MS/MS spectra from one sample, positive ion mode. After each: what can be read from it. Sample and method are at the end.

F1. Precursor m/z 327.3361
327.3356 <57%> C20H43N2O+ (precursor), 311.3111 <5%>, 310.3096 <100%> C20H40NO+ (NH3 lost), 303.9190 <5%>, 224.8966 <5%>, 133.0856 <5%>, 114.0653 <4%>, 98.9839 <5%>, 95.0853 <5%> C7H11+, 93.9179 <4%>, 89.0597 <9%>, 81.0699 <4%>, 80.9476 <4%>, 72.0810 <48%> C4H10N+, 69.0702 <4%>
Annotation: Likely palmitoylputrescine, CCCCCCCCCCCCCCCC(=O)NCCCCN or a close isomer (C20H42N2O, [M+H]+). Class: Fatty Acyls. RT = 6.0 min.
Candidates for C20H42N2O [M+H]+, with the chance of each: palmitoylputrescine, CCCCCCCCCCCCCCCC(=O)NCCCCN (0.72); other (0.28)

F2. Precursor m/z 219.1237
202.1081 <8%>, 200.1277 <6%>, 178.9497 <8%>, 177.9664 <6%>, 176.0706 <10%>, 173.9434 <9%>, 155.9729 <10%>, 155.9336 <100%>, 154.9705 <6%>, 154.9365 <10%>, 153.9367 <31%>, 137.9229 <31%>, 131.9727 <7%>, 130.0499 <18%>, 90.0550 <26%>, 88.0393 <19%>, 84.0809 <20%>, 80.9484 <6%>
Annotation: Fragments with one fitting formula: 84.0809 C5H10N+. No formula scored well. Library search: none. RT = 8.1 min

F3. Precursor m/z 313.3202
313.3202 <100%> C19H41N2O+ (precursor), 296.2943 <22%> C19H38NO+ (NH3 lost), 266.9123 <5%>, 248.9007 <6%>, 211.2064 <4%> C14H27O+ (C5H14N2 lost), 201.7874 <2%>, 192.9099 <3%>, 186.0676 <2%>, 163.0027 <5%>, 143.0947 <3%>, 123.1166 <3%>, 103.1230 <6%> C5H15N2+, 95.0853 <5%> C7H11+, 86.0964 <92%> C5H12N+, 85.0285 <14%>, 69.0702 <3%>, 61.0399 <3%>, 56.0556 <2%>
Annotation: Tentatively N-(5-aminopentyl)tetradecanamide, CCCCCCCCCCCCCC(=O)NCCCCCN or a related isomer (C19H40N2O, [M+H]+). This structure is predicted, not taken from a compound database. Class: Fatty Acyls. RT = 5.6 min.
Candidates for C19H40N2O [M+H]+, with the chance of each: N-(5-aminopentyl)tetradecanamide, CCCCCCCCCCCCCC(=O)NCCCCCN (in silico) (0.76); other (0.24)

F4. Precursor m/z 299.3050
299.3043 <57%> C18H39N2O+ (precursor), 283.2827 <4%>, 282.2784 <100%> C18H36NO+ (NH3 lost), 254.0321 <4%>, 211.2045 <3%>, 139.1119 <3%>, 135.0804 <4%>, 114.0661 <9%>, 107.0854 <5%> C8H11+ (C10H28N2O lost), 95.0855 <8%> C7H11+, 89.0594 <4%>, 85.0283 <4%>, 81.0701 <4%> C6H9+, 72.0810 <55%> C4H10N+, 71.0858 <3%>, 69.0700 <3%>, 61.0400 <4%>, 57.0704 <3%>
Annotation: Likely formula C18H38N2O ([M+H]+, ion C18H39N2O+). Class: Fatty Acyls. RT = 5.5 min.
Candidates for C18H38N2O [M+H]+, with the chance of each: N-(4-aminobutyl)tetradecanamide, CCCCCCCCCCCCCC(=O)NCCCCN (0.30); other (0.70)

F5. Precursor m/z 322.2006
307.2561 <7%>, 305.1747 <34%> C18H25O4+ (NH3 lost), 287.1635 <9%> C18H23O3+ (H2O + NH3 lost), 217.1214 <10%> C14H17O2+ (C4H11NO2 lost), 209.1900 <25%> C14H25O+ (C4H3NO3 lost), 174.9756 <7%>, 161.9428 <7%>, 151.0755 <41%> C9H11O2+ (C9H17NO2 lost), 147.1168 <7%> C11H15+ (C7H13NO4 lost), 121.1015 <10%> C9H13+, 114.0662 <100%>, 109.1012 <9%> C8H13+, 95.0858 <7%> C7H11+, 93.0695 <11%> C7H9+, 85.0650 <10%> C5H9O+, 81.0703 <9%> C6H9+, 69.0704 <10%> C5H9+, 59.0496 <12%> C3H7O+
Annotation: Ion formula probably C18H28NO4+. RT = 5.0 min

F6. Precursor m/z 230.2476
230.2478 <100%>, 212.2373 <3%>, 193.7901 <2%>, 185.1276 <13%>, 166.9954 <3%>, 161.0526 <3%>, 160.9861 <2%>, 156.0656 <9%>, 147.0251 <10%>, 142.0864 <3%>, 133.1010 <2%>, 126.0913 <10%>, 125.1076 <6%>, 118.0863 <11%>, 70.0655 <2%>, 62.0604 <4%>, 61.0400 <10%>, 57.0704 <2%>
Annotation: Likely formula C14H31NO ([M+H]+, ion C14H32NO+). RT = 5.0 min

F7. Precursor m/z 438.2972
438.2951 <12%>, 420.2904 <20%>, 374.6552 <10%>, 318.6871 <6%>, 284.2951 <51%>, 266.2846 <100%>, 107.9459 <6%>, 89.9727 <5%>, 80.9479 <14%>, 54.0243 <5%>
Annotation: Candidate ion formulas, none certain: C21H45NO6P+ 0.85. The first would be C21H44NO6P as [M+H]+. If C21H45NO6P+: peaks explained: 284.2951 C18H38NO+, 266.2846 C18H36N+. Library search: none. RT = 6.4 min

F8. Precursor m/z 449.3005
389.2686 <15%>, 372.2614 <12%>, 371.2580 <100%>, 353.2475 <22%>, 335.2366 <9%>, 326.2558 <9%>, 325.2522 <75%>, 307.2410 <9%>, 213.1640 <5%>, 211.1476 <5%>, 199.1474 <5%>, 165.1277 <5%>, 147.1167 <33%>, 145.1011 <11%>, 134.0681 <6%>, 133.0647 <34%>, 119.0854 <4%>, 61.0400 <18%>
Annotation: Candidate ion formulas, none certain: C25H41N2O5+ 0.74. If C25H41N2O5+: assigned ions: 389.2686 C24H37O4+, 371.2580 C24H35O3+, 353.2475 C24H33O2+, 335.2366 C24H31O+, 325.2522 C23H33O+, 307.2410 C23H31+, 213.1640 C16H21+, 211.1476 C16H19+, 199.1474 C15H19+, 165.1277 C11H17O+, 147.1167 C11H15+, 145.1011 C11H13+, 133.0647 C9H9O+. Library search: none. RT = 5.5 min

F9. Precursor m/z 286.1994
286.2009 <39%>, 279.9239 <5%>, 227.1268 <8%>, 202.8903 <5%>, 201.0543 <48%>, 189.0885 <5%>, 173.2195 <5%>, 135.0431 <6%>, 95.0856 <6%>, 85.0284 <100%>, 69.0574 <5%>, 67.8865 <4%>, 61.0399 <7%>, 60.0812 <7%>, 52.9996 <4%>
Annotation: Fragments with one fitting formula: 95.0856 C7H11+, 85.0284 C4H5O2+, 60.0812 C3H10N+. No formula scored well. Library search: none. RT = 5.3 min

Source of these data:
Species: Homo sapiens
MS platform: Q Exactive
Method: C18 RP-UHPLC, positive mode, Q Exactive
Clinical group: no diabetes, overweight
Material: urine
Dataset: IIN - Seed Urine Data
